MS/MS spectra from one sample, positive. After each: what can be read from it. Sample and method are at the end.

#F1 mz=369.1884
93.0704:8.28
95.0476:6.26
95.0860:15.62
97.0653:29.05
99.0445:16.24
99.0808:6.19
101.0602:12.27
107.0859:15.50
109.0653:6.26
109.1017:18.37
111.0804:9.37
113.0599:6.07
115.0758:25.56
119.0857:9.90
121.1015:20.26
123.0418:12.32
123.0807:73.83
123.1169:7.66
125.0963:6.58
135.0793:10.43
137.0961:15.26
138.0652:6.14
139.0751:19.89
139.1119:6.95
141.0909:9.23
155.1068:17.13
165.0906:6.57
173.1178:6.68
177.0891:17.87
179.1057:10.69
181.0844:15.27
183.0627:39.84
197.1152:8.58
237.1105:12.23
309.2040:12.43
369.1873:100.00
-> Tentative composition C17H30NaO7+. The call may need more than this one scan. Confidence 0.54. Elutes at 7.8 min.
Peaks: 93.0704 C7H9+; 95.0476 C4H8NaO+; 95.0860 C7H11+; 97.0653 C6H9O+; 99.0445 C5H7O2+; 99.0808 C6H11O+; 101.0602 C5H9O2+; 107.0859 C8H11+; 109.0653 C7H9O+; 109.1017 C8H13+; 111.0804 C7H11O+; 113.0599 C6H9O2+; 115.0758 C6H11O2+; 119.0857 C9H11+; 123.0418 C5H8NaO2+; 123.1169 C9H15+; 125.0963 C8H13O+; 135.0793 C7H12NaO+; 139.0751 C8H11O2+; 139.1119 C9H15O+; 141.0909 C8H13O2+; 155.1068 C9H15O2+; 165.0906 C10H13O2+; 173.1178 C9H17O3+ (C8H13NaO4 lost); 177.0891 C9H14NaO2+ (C8H16O5 lost); 181.0844 C8H14NaO3+ (C9H16O4 lost); 183.0627 C7H12NaO4+ (C10H18O3 lost); 197.1152 C9H18NaO3+ (C8H12O4 lost); 237.1105 C11H18NaO4+ (C6H12O3 lost); 369.1873 C17H30NaO7+ precursor

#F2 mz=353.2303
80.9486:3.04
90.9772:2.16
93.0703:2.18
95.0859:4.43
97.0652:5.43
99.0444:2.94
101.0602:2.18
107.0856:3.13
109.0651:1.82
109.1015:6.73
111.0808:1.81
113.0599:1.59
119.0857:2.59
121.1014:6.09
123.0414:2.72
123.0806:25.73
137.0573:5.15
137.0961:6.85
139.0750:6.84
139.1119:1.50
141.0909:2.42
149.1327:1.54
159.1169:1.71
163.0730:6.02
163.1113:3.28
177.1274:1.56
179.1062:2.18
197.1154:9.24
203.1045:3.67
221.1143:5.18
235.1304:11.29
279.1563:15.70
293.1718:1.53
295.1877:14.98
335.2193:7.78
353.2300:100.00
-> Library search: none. No formula scored well. Fragments with one fitting formula: 159.1169 C12H15+, 149.1327 C11H17+, 141.0909 C8H13O2+, 139.1119 C9H15O+, 119.0857 C9H11+, 113.0599 C6H9O2+, 111.0808 C7H11O+, 109.1015 C8H13+, 109.0651 C7H9O+, 107.0856 C8H11+, 101.0602 C5H9O2+, 99.0444 C5H7O2+, 97.0652 C6H9O+, 95.0859 C7H11+, 93.0703 C7H9+. Elutes at 7.9 min.

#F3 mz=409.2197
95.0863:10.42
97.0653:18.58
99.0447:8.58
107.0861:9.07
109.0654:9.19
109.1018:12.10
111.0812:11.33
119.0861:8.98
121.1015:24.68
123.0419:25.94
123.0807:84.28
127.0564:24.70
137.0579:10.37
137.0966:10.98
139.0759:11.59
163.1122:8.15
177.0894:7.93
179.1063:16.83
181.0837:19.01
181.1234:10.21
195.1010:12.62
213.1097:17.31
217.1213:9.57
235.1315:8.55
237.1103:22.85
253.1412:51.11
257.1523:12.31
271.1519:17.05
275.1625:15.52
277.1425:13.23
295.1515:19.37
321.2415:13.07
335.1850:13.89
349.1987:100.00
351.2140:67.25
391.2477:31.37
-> C20H34NaO7+; most likely C20H34O7 as [M+Na]+. No structure assigned. Confidence 0.87. Elutes at 7.8 min.
Peaks: 95.0863 C7H11+; 97.0653 C6H9O+; 99.0447 C5H7O2+; 107.0861 C8H11+; 109.0654 C7H9O+; 109.1018 C8H13+; 111.0812 C7H11O+; 119.0861 C9H11+; 123.0419 C5H8NaO2+; 137.0579 C6H10NaO2+; 139.0759 C8H11O2+; 163.1122 C11H15O+; 177.0894 C9H14NaO2+; 179.1063 C11H15O2+; 181.0837 C8H14NaO3+; 181.1234 C11H17O2+; 195.1010 C11H15O3+; 213.1097 C9H18NaO4+ (C11H16O3 lost); 217.1213 C12H18NaO2+ (C8H16O5 lost); 235.1315 C12H20NaO3+ (C8H14O4 lost); 237.1103 C11H18NaO4+ (C9H16O3 lost); 253.1412 C12H22NaO4+ (C8H12O3 lost); 257.1523 C15H22NaO2+ (C5H12O5 lost); 271.1519 C12H24NaO5+ (C8H10O2 lost); 275.1625 C15H24NaO3+ (C5H10O4 lost); 277.1425 C14H22NaO4+ (C6H12O3 lost); 295.1515 C14H24NaO5+ (C6H10O2 lost); 321.2415 C18H34NaO3+ (C2O4 lost); 349.1987 C18H30NaO5+ (C2H4O2 lost); 351.2140 C18H32NaO5+ (C2H2O2 lost)

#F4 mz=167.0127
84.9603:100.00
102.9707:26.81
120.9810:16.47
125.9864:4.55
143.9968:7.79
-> Likely inorganic or metal-containing ion. Confidence 0.80. Elutes at 7.8 min.

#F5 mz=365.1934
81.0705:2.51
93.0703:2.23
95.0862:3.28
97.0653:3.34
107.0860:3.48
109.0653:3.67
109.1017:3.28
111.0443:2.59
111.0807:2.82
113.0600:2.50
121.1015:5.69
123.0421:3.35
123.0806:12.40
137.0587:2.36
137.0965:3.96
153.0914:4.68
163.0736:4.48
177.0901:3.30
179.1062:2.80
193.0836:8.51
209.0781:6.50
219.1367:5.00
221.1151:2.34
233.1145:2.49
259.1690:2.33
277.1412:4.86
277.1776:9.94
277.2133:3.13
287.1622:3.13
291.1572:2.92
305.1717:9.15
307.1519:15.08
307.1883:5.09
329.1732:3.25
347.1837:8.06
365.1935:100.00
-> Tentative composition C18H30NaO6+. Confidence 0.64. Elutes at 7.7 min.
Peaks: 81.0705 C6H9+; 93.0703 C7H9+; 95.0862 C7H11+; 97.0653 C6H9O+; 107.0860 C8H11+; 109.0653 C7H9O+; 109.1017 C8H13+; 111.0443 C6H7O2+; 111.0807 C7H11O+; 113.0600 C6H9O2+; 123.0421 C5H8NaO2+; 153.0914 C9H13O2+; 163.0736 C8H12NaO2+; 179.1062 C11H15O2+ (C7H15NaO4 lost); 193.0836 C9H14NaO3+ (C9H16O3 lost); 209.0781 C9H14NaO4+ (C9H16O2 lost); 219.1367 C12H20NaO2+ (C6H10O4 lost); 221.1151 C11H18NaO3+ (C7H12O3 lost); 233.1145 C12H18NaO3+ (C6H12O3 lost); 259.1690 C17H23O2+ (CH7NaO4 lost); 277.1412 C14H22NaO4+ (C4H8O2 lost); 277.1776 C15H26NaO3+ (C3H4O3 lost); 287.1622 C16H24NaO3+ (C2H6O3 lost); 291.1572 C15H24NaO4+ (C3H6O2 lost); 307.1519 C15H24NaO5+ (C3H6O lost); 307.1883 C16H28NaO4+ (C2H2O2 lost); 347.1837 C18H28NaO5+ (H2O lost); 365.1935 C18H30NaO6+ precursor

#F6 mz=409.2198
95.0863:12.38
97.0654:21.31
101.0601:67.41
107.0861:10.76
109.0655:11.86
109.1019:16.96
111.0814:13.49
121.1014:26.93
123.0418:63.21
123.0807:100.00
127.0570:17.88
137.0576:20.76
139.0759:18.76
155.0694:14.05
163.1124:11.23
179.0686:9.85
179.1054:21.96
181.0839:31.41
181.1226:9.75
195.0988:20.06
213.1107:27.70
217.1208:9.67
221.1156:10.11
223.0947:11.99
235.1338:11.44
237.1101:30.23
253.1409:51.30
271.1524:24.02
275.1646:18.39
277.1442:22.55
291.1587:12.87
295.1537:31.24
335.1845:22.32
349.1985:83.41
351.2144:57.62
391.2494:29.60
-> C20H34NaO7+; most likely C20H34O7 as [M+Na]+. No structure assigned. Confidence 0.86. Elutes at 7.9 min.
Peaks: 95.0863 C7H11+; 97.0654 C6H9O+; 101.0601 C5H9O2+; 107.0861 C8H11+; 109.0655 C7H9O+; 109.1019 C8H13+; 111.0814 C7H11O+; 123.0418 C5H8NaO2+; 137.0576 C6H10NaO2+; 139.0759 C8H11O2+; 163.1124 C11H15O+; 179.0686 C8H12NaO3+; 179.1054 C9H16NaO2+; 181.0839 C8H14NaO3+; 181.1226 C11H17O2+; 195.0988 C9H16NaO3+; 213.1107 C9H18NaO4+ (C11H16O3 lost); 217.1208 C12H18NaO2+ (C8H16O5 lost); 221.1156 C11H18NaO3+ (C9H16O4 lost); 223.0947 C10H16NaO4+ (C10H18O3 lost); 235.1338 C14H19O3+ (C6H15NaO4 lost); 237.1101 C11H18NaO4+ (C9H16O3 lost); 253.1409 C12H22NaO4+ (C8H12O3 lost); 271.1524 C12H24NaO5+ (C8H10O2 lost); 275.1646 C17H23O3+ (C3H11NaO4 lost); 295.1537 C16H23O5+ (C4H11NaO2 lost); 335.1845 C17H28NaO5+ (C3H6O2 lost); 349.1985 C18H30NaO5+ (C2H4O2 lost); 351.2144 C18H32NaO5+ (C2H2O2 lost)

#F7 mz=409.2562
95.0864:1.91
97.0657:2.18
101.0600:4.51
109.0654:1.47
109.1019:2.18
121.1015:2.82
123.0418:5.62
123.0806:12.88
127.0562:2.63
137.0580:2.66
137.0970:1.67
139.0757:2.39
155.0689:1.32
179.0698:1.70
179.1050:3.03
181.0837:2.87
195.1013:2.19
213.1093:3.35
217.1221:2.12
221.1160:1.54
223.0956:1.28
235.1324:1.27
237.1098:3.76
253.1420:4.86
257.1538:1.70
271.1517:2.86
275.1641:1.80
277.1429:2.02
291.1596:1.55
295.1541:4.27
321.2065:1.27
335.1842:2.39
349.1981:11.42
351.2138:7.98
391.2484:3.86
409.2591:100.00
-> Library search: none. No formula scored well. Fragments with one fitting formula: 139.0757 C8H11O2+, 109.0654 C7H9O+, 101.0600 C5H9O2+. Elutes at 7.9 min.

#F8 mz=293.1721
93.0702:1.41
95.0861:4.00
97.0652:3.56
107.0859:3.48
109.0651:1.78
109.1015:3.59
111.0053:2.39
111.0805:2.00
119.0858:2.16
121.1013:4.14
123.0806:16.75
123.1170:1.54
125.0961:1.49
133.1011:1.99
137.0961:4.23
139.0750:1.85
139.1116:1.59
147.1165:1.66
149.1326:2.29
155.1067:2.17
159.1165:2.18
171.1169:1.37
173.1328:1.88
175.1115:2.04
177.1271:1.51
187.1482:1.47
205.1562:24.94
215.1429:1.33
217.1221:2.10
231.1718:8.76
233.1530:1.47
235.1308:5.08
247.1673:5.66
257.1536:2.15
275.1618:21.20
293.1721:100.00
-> C15H26NaO4+; most likely C15H26O4 as [M+Na]+. No structure assigned. A better scan would help confirm this. Confidence 0.75. Elutes at 7.7 min.
Peaks: 93.0702 C7H9+; 95.0861 C7H11+ (C8H15NaO4 lost); 97.0652 C6H9O+ (C9H17NaO3 lost); 107.0859 C8H11+ (C7H15NaO4 lost); 109.0651 C7H9O+ (C8H17NaO3 lost); 109.1015 C8H13+ (C7H13NaO4 lost); 111.0053 C3H4NaO3+ (C12H22O lost); 111.0805 C7H11O+ (C8H15NaO3 lost); 119.0858 C9H11+ (C6H15NaO4 lost); 123.1170 C9H15+ (C6H11NaO4 lost); 125.0961 C8H13O+ (C7H13NaO3 lost); 133.1011 C10H13+ (C5H13NaO4 lost); 139.0750 C8H11O2+ (C7H15NaO2 lost); 139.1116 C9H15O+ (C6H11NaO3 lost); 147.1165 C11H15+ (C4H11NaO4 lost); 149.1326 C11H17+ (C4H9NaO4 lost); 155.1067 C9H15O2+ (C6H11NaO2 lost); 159.1165 C12H15+ (C3H11NaO4 lost); 171.1169 C13H15+ (C2H11NaO4 lost); 173.1328 C13H17+ (C2H9NaO4 lost); 175.1115 C12H15O+ (C3H11NaO3 lost); 177.1271 C12H17O+ (C3H9NaO3 lost); 187.1482 C14H19+ (CH7NaO4 lost); 205.1562 C12H22NaO+ (C3H4O3 lost); 215.1429 C15H19O+ (H7NaO3 lost); 231.1718 C14H24NaO+ (CH2O3 lost); 235.1308 C12H20NaO3+ (C3H6O lost); 247.1673 C14H24NaO2+ (CH2O2 lost); 275.1618 C15H24NaO3+ (H2O lost); 293.1721 C15H26NaO4+ precursor

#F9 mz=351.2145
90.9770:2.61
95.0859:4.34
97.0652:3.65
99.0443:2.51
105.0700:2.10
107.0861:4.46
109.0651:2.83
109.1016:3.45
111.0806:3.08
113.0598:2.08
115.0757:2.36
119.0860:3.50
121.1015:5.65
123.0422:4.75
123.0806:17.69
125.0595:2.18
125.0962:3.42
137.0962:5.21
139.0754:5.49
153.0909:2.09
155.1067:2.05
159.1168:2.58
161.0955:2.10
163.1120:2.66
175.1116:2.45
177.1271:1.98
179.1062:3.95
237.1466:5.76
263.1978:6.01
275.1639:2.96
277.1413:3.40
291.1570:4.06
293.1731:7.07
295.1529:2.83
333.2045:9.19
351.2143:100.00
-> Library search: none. Ranked ion formulas (unconfirmed): C18H32NaO5+, score 0.28. Neutral losses: H2O to 333.2045, C4H8 to 295.1529. Fragments with one fitting formula: 159.1168 C12H15+, 155.1067 C9H15O2+, 125.0962 C8H13O+, 125.0595 C7H9O2+, 119.0860 C9H11+, 115.0757 C6H11O2+, 113.0598 C6H9O2+, 111.0806 C7H11O+, 109.1016 C8H13+, 109.0651 C7H9O+, 107.0861 C8H11+, 105.0700 C8H9+, 99.0443 C5H7O2+, 97.0652 C6H9O+, 95.0859 C7H11+. Elutes at 7.9 min.

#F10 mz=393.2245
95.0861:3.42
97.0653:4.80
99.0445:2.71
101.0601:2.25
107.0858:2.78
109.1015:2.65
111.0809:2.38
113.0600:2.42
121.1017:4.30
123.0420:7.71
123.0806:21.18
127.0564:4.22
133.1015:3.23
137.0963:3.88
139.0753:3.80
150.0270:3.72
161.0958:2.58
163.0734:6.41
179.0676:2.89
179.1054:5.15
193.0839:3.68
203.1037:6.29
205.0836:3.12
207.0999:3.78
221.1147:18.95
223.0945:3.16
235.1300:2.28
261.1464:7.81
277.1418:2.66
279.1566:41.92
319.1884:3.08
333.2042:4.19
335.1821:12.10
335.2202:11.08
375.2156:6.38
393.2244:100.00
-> C20H34NaO6+; most likely C20H34O6 as [M+Na]+. No structure assigned. Confidence 0.82. Elutes at 7.7 min.
Peaks: 95.0861 C7H11+; 97.0653 C6H9O+; 99.0445 C5H7O2+; 101.0601 C5H9O2+; 107.0858 C8H11+; 109.1015 C8H13+; 111.0809 C7H11O+; 113.0600 C6H9O2+; 123.0420 C5H8NaO2+; 133.1015 C10H13+; 139.0753 C8H11O2+; 161.0958 C11H13O+; 163.0734 C8H12NaO2+; 179.0676 C8H12NaO3+; 179.1054 C9H16NaO2+; 193.0839 C9H14NaO3+; 205.0836 C10H14NaO3+ (C10H20O3 lost); 207.0999 C10H16NaO3+ (C10H18O3 lost); 221.1147 C11H18NaO3+ (C9H16O3 lost); 223.0945 C10H16NaO4+ (C10H18O2 lost); 235.1300 C12H20NaO3+ (C8H14O3 lost); 261.1464 C14H22NaO3+ (C6H12O3 lost); 277.1418 C14H22NaO4+ (C6H12O2 lost); 279.1566 C14H24NaO4+ (C6H10O2 lost); 319.1884 C17H28NaO4+ (C3H6O2 lost); 333.2042 C18H30NaO4+ (C2H4O2 lost); 335.2202 C18H32NaO4+ (C2H2O2 lost); 375.2156 C20H32NaO5+ (H2O lost); 393.2244 C20H34NaO6+ precursor

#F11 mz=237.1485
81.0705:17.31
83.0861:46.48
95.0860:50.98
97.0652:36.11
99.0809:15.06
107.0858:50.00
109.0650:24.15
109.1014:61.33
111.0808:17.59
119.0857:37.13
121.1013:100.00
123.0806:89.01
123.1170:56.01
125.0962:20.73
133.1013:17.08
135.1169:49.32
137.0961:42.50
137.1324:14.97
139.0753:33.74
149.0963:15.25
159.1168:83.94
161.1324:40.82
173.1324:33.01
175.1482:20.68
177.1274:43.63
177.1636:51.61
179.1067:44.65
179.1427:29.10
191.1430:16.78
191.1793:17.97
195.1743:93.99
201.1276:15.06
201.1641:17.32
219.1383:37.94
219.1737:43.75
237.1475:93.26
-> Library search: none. No formula scored well. Neutral losses: H2O to 219.1383, CH2O2 to 191.1430, C2H4O2 to 177.1274, CH2O2 + H2O to 173.1324. Fragments with one fitting formula: 173.1324 C13H17+, 161.1324 C12H17+, 159.1168 C12H15+, 149.0963 C10H13O+, 137.1324 C10H17+, 135.1169 C10H15+, 133.1013 C10H13+, 125.0962 C8H13O+, 123.1170 C9H15+, 119.0857 C9H11+, 111.0808 C7H11O+, 109.1014 C8H13+, 109.0650 C7H9O+, 107.0858 C8H11+, 99.0809 C6H11O+, 97.0652 C6H9O+, 95.0860 C7H11+, 83.0861 C6H11+, 81.0705 C6H9+. Elutes at 7.7 min.

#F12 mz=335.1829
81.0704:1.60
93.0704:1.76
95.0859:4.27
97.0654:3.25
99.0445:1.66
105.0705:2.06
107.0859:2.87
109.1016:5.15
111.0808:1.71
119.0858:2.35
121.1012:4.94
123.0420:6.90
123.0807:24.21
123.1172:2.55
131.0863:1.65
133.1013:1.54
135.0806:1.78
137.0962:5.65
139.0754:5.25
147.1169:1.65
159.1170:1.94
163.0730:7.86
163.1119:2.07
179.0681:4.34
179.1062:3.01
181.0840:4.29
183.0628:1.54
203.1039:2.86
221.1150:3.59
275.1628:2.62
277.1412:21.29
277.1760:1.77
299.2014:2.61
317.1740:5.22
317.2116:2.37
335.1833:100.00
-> C17H28NaO5+; most likely C17H28O5 as [M+Na]+. No structure assigned. Confidence 0.80. Elutes at 7.9 min.
Peaks: 81.0704 C6H9+; 93.0704 C7H9+; 95.0859 C7H11+; 97.0654 C6H9O+; 99.0445 C5H7O2+; 105.0705 C8H9+; 107.0859 C8H11+; 109.1016 C8H13+; 111.0808 C7H11O+; 119.0858 C9H11+; 123.0420 C5H8NaO2+; 123.1172 C9H15+; 131.0863 C10H11+; 133.1013 C10H13+; 135.0806 C9H11O+; 139.0754 C8H11O2+ (C9H17NaO3 lost); 147.1169 C11H15+ (C6H13NaO5 lost); 159.1170 C12H15+ (C5H13NaO5 lost); 163.0730 C8H12NaO2+ (C9H16O3 lost); 163.1119 C11H15O+ (C6H13NaO4 lost); 179.0681 C8H12NaO3+ (C9H16O2 lost); 179.1062 C11H15O2+ (C6H13NaO3 lost); 181.0840 C8H14NaO3+ (C9H14O2 lost); 183.0628 C7H12NaO4+ (C10H16O lost); 203.1039 C11H16NaO2+ (C6H12O3 lost); 221.1150 C11H18NaO3+ (C6H10O2 lost); 275.1628 C15H24NaO3+ (C2H4O2 lost); 277.1412 C14H22NaO4+ (C3H6O lost); 335.1833 C17H28NaO5+ precursor

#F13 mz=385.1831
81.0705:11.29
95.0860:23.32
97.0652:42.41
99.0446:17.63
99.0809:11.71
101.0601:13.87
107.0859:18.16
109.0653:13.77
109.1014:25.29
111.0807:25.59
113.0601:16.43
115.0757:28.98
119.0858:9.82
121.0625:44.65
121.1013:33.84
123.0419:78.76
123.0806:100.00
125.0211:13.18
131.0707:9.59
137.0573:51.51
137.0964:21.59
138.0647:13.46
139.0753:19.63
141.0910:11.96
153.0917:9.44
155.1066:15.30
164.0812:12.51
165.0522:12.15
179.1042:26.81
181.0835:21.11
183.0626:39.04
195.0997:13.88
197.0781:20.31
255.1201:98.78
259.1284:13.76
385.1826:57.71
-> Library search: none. Ranked ion formulas (unconfirmed): C17H30NaO8+, score 0.24. Fragments with one fitting formula: 155.1066 C9H15O2+, 153.0917 C9H13O2+, 141.0910 C8H13O2+, 131.0707 C6H11O3+, 119.0858 C9H11+, 115.0757 C6H11O2+, 113.0601 C6H9O2+, 111.0807 C7H11O+, 109.1014 C8H13+, 109.0653 C7H9O+, 107.0859 C8H11+, 101.0601 C5H9O2+, 99.0809 C6H11O+, 99.0446 C5H7O2+, 97.0652 C6H9O+, 95.0860 C7H11+, 81.0705 C6H9+. Elutes at 7.7 min.

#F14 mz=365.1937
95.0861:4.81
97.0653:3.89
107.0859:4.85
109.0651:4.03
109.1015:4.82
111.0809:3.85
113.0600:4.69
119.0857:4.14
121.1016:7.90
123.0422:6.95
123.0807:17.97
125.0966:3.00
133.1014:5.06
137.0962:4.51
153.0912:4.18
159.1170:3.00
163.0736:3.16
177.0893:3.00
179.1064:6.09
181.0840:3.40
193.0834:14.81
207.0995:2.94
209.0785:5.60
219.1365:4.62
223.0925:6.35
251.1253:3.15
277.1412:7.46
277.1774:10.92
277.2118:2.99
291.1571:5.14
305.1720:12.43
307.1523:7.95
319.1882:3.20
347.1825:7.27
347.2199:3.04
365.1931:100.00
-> Tentative composition C18H30NaO6+. Confidence 0.64. Elutes at 7.8 min.
Peaks: 95.0861 C7H11+; 97.0653 C6H9O+; 107.0859 C8H11+; 109.0651 C7H9O+; 109.1015 C8H13+; 111.0809 C7H11O+; 113.0600 C6H9O2+; 119.0857 C9H11+; 123.0422 C5H8NaO2+; 125.0966 C8H13O+; 133.1014 C10H13+; 153.0912 C9H13O2+; 159.1170 C12H15+; 163.0736 C8H12NaO2+; 177.0893 C9H14NaO2+ (C9H16O4 lost); 179.1064 C11H15O2+ (C7H15NaO4 lost); 181.0840 C8H14NaO3+ (C10H16O3 lost); 193.0834 C9H14NaO3+ (C9H16O3 lost); 207.0995 C10H16NaO3+ (C8H14O3 lost); 209.0785 C9H14NaO4+ (C9H16O2 lost); 219.1365 C12H20NaO2+ (C6H10O4 lost); 251.1253 C12H20NaO4+ (C6H10O2 lost); 277.1412 C14H22NaO4+ (C4H8O2 lost); 277.1774 C15H26NaO3+ (C3H4O3 lost); 291.1571 C15H24NaO4+ (C3H6O2 lost); 305.1720 C16H26NaO4+ (C2H4O2 lost); 307.1523 C15H24NaO5+ (C3H6O lost); 319.1882 C17H28NaO4+ (CH2O2 lost); 365.1931 C18H30NaO6+ precursor

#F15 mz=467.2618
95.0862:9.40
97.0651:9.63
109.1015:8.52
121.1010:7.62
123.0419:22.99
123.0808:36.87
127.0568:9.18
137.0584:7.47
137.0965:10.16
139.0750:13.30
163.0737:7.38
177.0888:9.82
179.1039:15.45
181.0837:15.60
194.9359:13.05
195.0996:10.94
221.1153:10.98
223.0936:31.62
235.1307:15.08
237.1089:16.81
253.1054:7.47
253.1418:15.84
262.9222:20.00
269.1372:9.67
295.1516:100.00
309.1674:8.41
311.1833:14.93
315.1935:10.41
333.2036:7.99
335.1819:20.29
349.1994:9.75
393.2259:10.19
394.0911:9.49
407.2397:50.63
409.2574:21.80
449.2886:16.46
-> Tentative composition C23H40NaO8+. Confidence 0.65. Elutes at 7.9 min.
Peaks: 95.0862 C7H11+; 97.0651 C6H9O+; 109.1015 C8H13+; 123.0419 C5H8NaO2+; 137.0584 C6H10NaO2+; 139.0750 C8H11O2+; 163.0737 C8H12NaO2+; 177.0888 C9H14NaO2+; 179.1039 C9H16NaO2+; 181.0837 C8H14NaO3+; 195.0996 C9H16NaO3+; 221.1153 C11H18NaO3+; 223.0936 C10H16NaO4+; 235.1307 C12H20NaO3+; 253.1054 C11H18NaO5+; 253.1418 C12H22NaO4+; 269.1372 C12H22NaO5+ (C11H18O3 lost); 295.1516 C14H24NaO5+ (C9H16O3 lost); 309.1674 C15H26NaO5+ (C8H14O3 lost); 311.1833 C15H28NaO5+ (C8H12O3 lost); 315.1935 C18H28NaO3+ (C5H12O5 lost); 333.2036 C18H30NaO4+ (C5H10O4 lost); 349.1994 C18H30NaO5+ (C5H10O3 lost); 393.2259 C20H34NaO6+ (C3H6O2 lost); 409.2574 C21H38NaO6+ (C2H2O2 lost)

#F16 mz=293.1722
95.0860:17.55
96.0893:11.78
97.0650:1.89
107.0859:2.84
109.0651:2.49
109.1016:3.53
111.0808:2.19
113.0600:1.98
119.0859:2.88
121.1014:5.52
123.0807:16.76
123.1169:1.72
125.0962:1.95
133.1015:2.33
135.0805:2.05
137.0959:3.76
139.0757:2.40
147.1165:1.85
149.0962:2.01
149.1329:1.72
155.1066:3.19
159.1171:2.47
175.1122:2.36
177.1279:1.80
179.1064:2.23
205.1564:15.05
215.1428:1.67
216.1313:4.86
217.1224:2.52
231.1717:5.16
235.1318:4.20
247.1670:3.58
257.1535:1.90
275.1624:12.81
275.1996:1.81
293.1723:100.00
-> C15H26NaO4+; most likely C15H26O4 as [M+Na]+. No structure assigned. A better scan would help confirm this. Confidence 0.77. Elutes at 7.8 min.
Peaks: 95.0860 C7H11+ (C8H15NaO4 lost); 97.0650 C6H9O+ (C9H17NaO3 lost); 107.0859 C8H11+ (C7H15NaO4 lost); 109.0651 C7H9O+ (C8H17NaO3 lost); 109.1016 C8H13+ (C7H13NaO4 lost); 111.0808 C7H11O+ (C8H15NaO3 lost); 113.0600 C6H9O2+ (C9H17NaO2 lost); 119.0859 C9H11+ (C6H15NaO4 lost); 123.1169 C9H15+ (C6H11NaO4 lost); 125.0962 C8H13O+ (C7H13NaO3 lost); 133.1015 C10H13+ (C5H13NaO4 lost); 135.0805 C9H11O+ (C6H15NaO3 lost); 139.0757 C8H11O2+ (C7H15NaO2 lost); 147.1165 C11H15+ (C4H11NaO4 lost); 149.0962 C10H13O+ (C5H13NaO3 lost); 149.1329 C11H17+ (C4H9NaO4 lost); 155.1066 C9H15O2+ (C6H11NaO2 lost); 159.1171 C12H15+ (C3H11NaO4 lost); 175.1122 C12H15O+ (C3H11NaO3 lost); 177.1279 C12H17O+ (C3H9NaO3 lost); 179.1064 C11H15O2+ (C4H11NaO2 lost); 205.1564 C12H22NaO+ (C3H4O3 lost); 215.1428 C15H19O+ (H7NaO3 lost); 231.1717 C14H24NaO+ (CH2O3 lost); 235.1318 C12H20NaO3+ (C3H6O lost); 247.1670 C14H24NaO2+ (CH2O2 lost); 275.1624 C15H24NaO3+ (H2O lost); 293.1723 C15H26NaO4+ precursor

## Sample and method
Source given for the study: environmental samples
MS platform: Q Exactive
Method: positive mode
Project: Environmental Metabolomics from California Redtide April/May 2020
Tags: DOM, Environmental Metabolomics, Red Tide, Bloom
